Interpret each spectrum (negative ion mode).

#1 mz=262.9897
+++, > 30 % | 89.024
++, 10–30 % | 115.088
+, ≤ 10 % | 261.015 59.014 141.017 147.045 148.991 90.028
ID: Fragments with one fitting formula: 59.014 C2H3O2-. Ranked ion formulas (unconfirmed): C8H8ClN2O4S-, score 0.30. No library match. The spectrum may be mixed. Retention 54 s. Collision energy 30.

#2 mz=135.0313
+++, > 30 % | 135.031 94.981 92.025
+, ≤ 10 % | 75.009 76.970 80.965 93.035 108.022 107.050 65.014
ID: The ion is C5H3N4O-. Retention 59 s. Collision energy 30.

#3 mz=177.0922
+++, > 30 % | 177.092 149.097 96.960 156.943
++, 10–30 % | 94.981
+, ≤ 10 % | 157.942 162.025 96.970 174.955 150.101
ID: C11H13O2-; most likely C11H14O2 as [M-H]-. No structure assigned. Retention 157 s. Collision energy 30.

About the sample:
Source: Homo sapiens
Instrument: Thermo Q Exactive Orbitrap
Run details: clinical group: treatment-resistant depression; material: blood serum; chromatography: Reversed phase; ACQUITY UPLC BEH C18 (50 x 2.1 mm, 1.7 µm); treatment: D; sample source: Blood serum
Project: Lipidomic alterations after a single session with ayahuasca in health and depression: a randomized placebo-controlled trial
